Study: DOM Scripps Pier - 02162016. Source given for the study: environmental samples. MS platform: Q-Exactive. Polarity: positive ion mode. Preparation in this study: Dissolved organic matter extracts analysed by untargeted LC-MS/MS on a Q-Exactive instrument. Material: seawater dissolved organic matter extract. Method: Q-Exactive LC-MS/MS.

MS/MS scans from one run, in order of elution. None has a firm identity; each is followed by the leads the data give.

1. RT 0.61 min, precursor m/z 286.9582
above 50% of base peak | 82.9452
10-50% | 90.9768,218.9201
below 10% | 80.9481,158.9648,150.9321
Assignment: Likely inorganic or metal-containing ion. Estimated probability 0.80.

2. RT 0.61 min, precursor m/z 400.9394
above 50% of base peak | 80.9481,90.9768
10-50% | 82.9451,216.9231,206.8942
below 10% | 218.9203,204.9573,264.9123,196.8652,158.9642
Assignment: Likely inorganic or metal-containing ion. Estimated probability 0.80.

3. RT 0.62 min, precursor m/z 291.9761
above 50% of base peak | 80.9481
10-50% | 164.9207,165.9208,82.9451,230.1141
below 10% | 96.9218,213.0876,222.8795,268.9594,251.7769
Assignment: Likely inorganic or metal-containing ion. Estimated probability 0.80.

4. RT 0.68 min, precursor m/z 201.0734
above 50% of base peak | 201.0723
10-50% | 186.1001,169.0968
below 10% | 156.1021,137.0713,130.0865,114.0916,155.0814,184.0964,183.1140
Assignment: By mass alone: 155.0814 C7H11N2O2+, 137.0713 C7H9N2O+.

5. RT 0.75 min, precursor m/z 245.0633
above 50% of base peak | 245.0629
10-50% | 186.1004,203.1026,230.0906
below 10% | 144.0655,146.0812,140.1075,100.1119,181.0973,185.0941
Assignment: No confident match or formula.

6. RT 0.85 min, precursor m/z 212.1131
above 50% of base peak | 85.0286 [C4H5O2+],145.0497 [C6H9O4+],163.0603 [C6H11O5+]
10-50% | 127.0391 [C6H7O3+],91.0391 [C3H7O3+],97.0286 [C5H5O2+]
below 10% | 99.0441 [C5H7O2+],109.0287 [C6H5O2+],194.0810,81.0337
Assignment: Tentatively Methyl beta-galactoside, COC1OC(CO)C(O)C(O)C1O or a related isomer (C7H14O6, [M+NH4]+). Likely class: Organooxygen compounds. Estimated probability 0.51.
Possible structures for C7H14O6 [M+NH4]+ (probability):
  Methyl beta-galactoside, COC1OC(CO)C(O)C(O)C1O 51%
  1-(5-hydroxy-4-methoxy-1,3-dioxan-2-yl)ethane-1,2-diol, COC1OC(C(O)CO)OCC1O 11%
  none of these 38%

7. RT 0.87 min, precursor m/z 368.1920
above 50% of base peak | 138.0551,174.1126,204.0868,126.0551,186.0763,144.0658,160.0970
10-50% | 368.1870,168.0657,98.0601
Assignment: By mass alone: 174.1126 C8H16NO3+, 168.0657 C8H10NO3+, 160.0970 C7H14NO3+, 144.0658 C6H10NO3+, 138.0551 C7H8NO2+, 126.0551 C6H8NO2+, 98.0601 C5H8NO+.

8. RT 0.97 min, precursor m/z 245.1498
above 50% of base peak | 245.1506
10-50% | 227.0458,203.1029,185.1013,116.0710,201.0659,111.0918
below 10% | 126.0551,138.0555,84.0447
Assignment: Precursor loses C3H6 to 203.1029. By mass alone: 126.0551 C6H8NO2+, 116.0710 C5H10NO2+, 111.0918 C6H11N2+, 84.0447 C4H6NO+. Commonly read as 84.0447 (glutamate or glutamine fragment), though other structures fit.

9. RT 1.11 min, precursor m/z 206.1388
above 50% of base peak | 156.0656,114.0551,206.1385 [precursor]
10-50% | 118.0863 [C5H12NO2+],99.0441 [C5H7O2+],97.0285 [C5H5O2+],174.1126 [C8H16NO3+],126.0550 [C6H8NO2+],174.0764,98.0602 [C5H8NO+]
Assignment: Composition C9H20NO4+; not identified further. Estimated probability 0.94.

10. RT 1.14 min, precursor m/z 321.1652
above 50% of base peak | 289.1398 [C12H21N2O6+],271.1289 [C12H19N2O5+],194.0814 [C10H12NO3+],253.1186 [C12H17N2O4+],134.0601 [C8H8NO+]
10-50% | 235.1078 [C12H15N2O3+],193.0975 [C10H13N2O2+],303.0967,135.0443 [C8H7O2+],152.0710 [C8H10NO2+]
Assignment: C13H25N2O7+; most likely C13H24N2O7 as [M+H]+. No structure assigned. Estimated probability 0.88.

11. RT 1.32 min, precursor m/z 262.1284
above 50% of base peak | 118.0500 [C4H8NO3+],141.0547 [C7H9O3+],99.0442 [C5H7O2+]
10-50% | 244.1178 [C11H18NO5+],98.0601 [C5H8NO+],196.0605 [C9H10NO4+],126.0554 [C6H8NO2+],104.0707 [C4H10NO2+],170.1012,244.0234
Assignment: Tentative composition C11H20NO6+. Estimated probability 0.73.

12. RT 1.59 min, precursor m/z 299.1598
above 50% of base peak | 299.1609 [precursor]
10-50% | 252.1105 [C12H16N2O4+•],253.1188 [C12H17N2O4+],281.1125,225.1239 [C11H17N2O3+]
below 10% | 284.1367 [C13H20N2O5+•],224.1159 [C11H16N2O3+•],239.1390 [C12H19N2O3+],282.0974,281.1493 [C14H21N2O4+]
Assignment: C14H23N2O5+; most likely C14H22N2O5 as [M+H]+. No structure assigned. Estimated probability 0.90.

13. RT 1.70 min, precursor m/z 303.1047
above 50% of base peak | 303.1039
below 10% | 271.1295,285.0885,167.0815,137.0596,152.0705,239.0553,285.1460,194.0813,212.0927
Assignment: By mass alone: 167.0815 C8H11N2O2+, 152.0705 C8H10NO2+.

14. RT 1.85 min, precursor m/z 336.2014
above 50% of base peak | 162.1127 [C7H16NO3+],336.2026 [precursor]
10-50% | 304.1755 [C14H26NO6+],144.1021 [C7H14NO2+]
below 10% | 318.1055,99.0442 [C5H7O2+],319.1300,83.0493,110.0601,318.1451
Assignment: C15H30NO7+; most likely C15H29NO7 as [M+H]+. No structure assigned. Estimated probability 0.73.

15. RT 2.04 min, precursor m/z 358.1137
above 50% of base peak | 340.1035 [C15H18NO8+],294.0959,322.0934 [C15H16NO7+],323.0769 [C15H15O8+]
10-50% | 358.1121 [precursor],323.1150,276.0884,341.1348,340.1405,312.1041
Assignment: Tentative composition C15H20NO9+. Estimated probability 0.88.

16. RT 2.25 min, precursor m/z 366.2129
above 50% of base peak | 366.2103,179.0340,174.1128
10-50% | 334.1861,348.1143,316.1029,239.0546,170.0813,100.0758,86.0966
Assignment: Precursor loses CH4O to 334.1861. By mass alone: 174.1128 C8H16NO3+, 100.0758 C5H10NO+, 86.0966 C5H12N+. Commonly read as 86.0966 (leucine or isoleucine immonium), though other structures fit.

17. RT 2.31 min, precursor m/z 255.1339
above 50% of base peak | 255.1344 [precursor]
10-50% | 237.0912,191.1061
below 10% | 237.1233 [C12H17N2O3+],152.0709 [C8H10NO2+],152.1070 [C9H14NO+],88.0395 [C3H6NO2+],182.0808 [C9H12NO3+],238.1067 [C12H16NO4+],191.0688
Assignment: Tentative composition C12H19N2O4+. Estimated probability 0.54.

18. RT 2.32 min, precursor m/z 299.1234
above 50% of base peak | 299.1252 [precursor],281.1125 [C13H17N2O5+]
10-50% | 282.0970 [C13H16NO6+],253.1189 [C12H17N2O4+],267.0975 [C12H15N2O5+],236.0906,264.0867 [C13H14NO5+],182.0815 [C9H12NO3+],263.0985,217.0857
Assignment: Tentative composition C13H19N2O6+. A better scan would help confirm this. Estimated probability 0.70.

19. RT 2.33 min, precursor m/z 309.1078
above 50% of base peak | 309.1082 [precursor],291.1337,291.0973 [C14H15N2O5+]
10-50% | 279.1452,263.1019 [C13H15N2O4+],277.1185,292.0813 [C14H14NO6+],292.1183,277.0818 [C13H13N2O5+],273.1228
Assignment: C14H17N2O6+; most likely C14H16N2O6 as [M+H]+. No structure assigned. A better scan would help confirm this. Estimated probability 0.81.

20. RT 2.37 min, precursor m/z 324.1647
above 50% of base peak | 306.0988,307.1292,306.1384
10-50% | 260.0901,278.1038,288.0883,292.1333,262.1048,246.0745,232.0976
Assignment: Unknown.

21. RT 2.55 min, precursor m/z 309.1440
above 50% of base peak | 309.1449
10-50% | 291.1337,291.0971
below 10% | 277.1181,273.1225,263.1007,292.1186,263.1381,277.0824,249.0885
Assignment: Composition C15H21N2O5+; not identified further.

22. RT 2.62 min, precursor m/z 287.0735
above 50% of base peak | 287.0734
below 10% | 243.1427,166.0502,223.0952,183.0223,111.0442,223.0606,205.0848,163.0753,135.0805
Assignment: Composition C10H16NaO8+; not identified further. Another ion of the same compound would help confirm this.

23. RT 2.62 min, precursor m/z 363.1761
above 50% of base peak | 235.1082 [C12H15N2O3+],193.0974 [C10H13N2O2+],194.0811 [C10H12NO3+],295.1288 [C14H19N2O5+]
10-50% | 176.0708 [C10H10NO2+],345.1064,203.0823,149.0236 [C8H5O3+],161.0710 [C9H9N2O+],134.0604 [C8H8NO+]
Assignment: C15H27N2O8+; most likely C15H26N2O8 as [M+H]+. No structure assigned. Estimated probability 0.86.
Possible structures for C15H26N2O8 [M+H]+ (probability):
  COC(=O)C1(OC)CC(O)C(NC(C)=O)C(C(NC(C)=O)C(C)O)O1 (in silico) 13%
  none of these 87%

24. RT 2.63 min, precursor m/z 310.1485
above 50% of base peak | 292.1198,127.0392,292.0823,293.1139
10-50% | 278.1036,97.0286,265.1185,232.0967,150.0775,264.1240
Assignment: By mass alone: 127.0392 C6H7O3+, 97.0286 C5H5O2+.

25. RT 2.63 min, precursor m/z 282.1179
above 50% of base peak | 197.0446 [C9H9O5+]
10-50% | 127.0391 [C6H7O3+],169.0498 [C8H9O4+]
below 10% | 233.0657 [C9H13O7+],137.0235 [C7H5O3+],264.1236,264.0869,95.0129
Assignment: C10H20NO8+; most likely C10H16O8 as [M+NH4]+. No structure assigned. Estimated probability 0.89.

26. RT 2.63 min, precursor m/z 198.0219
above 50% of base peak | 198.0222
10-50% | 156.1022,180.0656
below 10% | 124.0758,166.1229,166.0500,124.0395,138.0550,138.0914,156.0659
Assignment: By mass alone: 138.0550 C7H8NO2+, 124.0395 C6H6NO2+.

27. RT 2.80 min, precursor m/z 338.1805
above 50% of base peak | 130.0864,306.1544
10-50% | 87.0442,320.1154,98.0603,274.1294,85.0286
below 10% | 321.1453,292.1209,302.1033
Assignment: Precursor loses CH4O to 306.1544. Formula candidates: C14H28NO8+ (76% of fragment height). Under C14H28NO8+: assigned ions: 306.1544 C13H24NO7+, 274.1294 C12H20NO6+, 87.0442 C4H7O2+, 85.0286 C4H5O2+.

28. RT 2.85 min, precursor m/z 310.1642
above 50% of base peak | 310.1649 [precursor]
10-50% | 88.0395 [C3H6NO2+],250.1441 [C14H20NO3+]
below 10% | 292.1190,127.0393 [C6H7O3+],192.1021 [C11H14NO2+],165.0914 [C10H13O2+],201.0758 [C9H13O5+],252.1233 [C13H18NO4+],278.1035
Assignment: Tentative composition C16H24NO5+. Estimated probability 0.88.

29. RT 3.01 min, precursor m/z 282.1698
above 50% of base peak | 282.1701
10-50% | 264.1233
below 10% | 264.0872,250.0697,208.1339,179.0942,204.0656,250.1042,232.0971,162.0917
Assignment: C15H24NO4+; most likely C15H23NO4 as [M+H]+. No structure assigned.

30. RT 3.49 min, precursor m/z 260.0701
above 50% of base peak | 260.0702 [precursor],200.0491 [C7H10N3O2S+]
10-50% | 95.0605 [C5H7N2+],111.0555 [C5H7N2O+]
below 10% | 152.0822 [C7H10N3O+],210.0763,102.0552 [C4H8NO2+],109.0763 [C6H9N2+],112.1123 [C7H14N+],136.0866 [C7H10N3+]
Assignment: C9H14N3O4S+; most likely C9H13N3O4S as [M+H]+. No structure assigned. Estimated probability 0.77.

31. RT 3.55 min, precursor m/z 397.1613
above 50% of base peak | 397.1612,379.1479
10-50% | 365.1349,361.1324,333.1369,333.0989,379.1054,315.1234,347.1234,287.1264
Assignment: Precursor loses CH4O to 365.1349.

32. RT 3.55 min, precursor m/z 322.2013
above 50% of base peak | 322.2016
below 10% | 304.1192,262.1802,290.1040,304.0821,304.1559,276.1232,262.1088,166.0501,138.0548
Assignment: Tentative composition C18H28NO4+. This spectrum alone may not be enough to confirm it.

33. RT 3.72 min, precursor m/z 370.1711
above 50% of base peak | 169.0498 [C8H9O4+],239.0551 [C11H11O6+]
10-50% | 145.0498 [C6H9O4+],179.0341 [C9H7O4+],352.1407,303.1083 [C13H19O8+],253.0705 [C12H13O6+],335.1135,338.1260,353.1228
Assignment: C14H28NO10+; most likely C14H24O10 as [M+NH4]+. No structure assigned. Estimated probability 0.86.

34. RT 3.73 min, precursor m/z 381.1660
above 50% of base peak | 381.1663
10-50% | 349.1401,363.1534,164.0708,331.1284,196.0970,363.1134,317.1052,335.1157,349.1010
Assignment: Precursor loses CH4O to 349.1401.
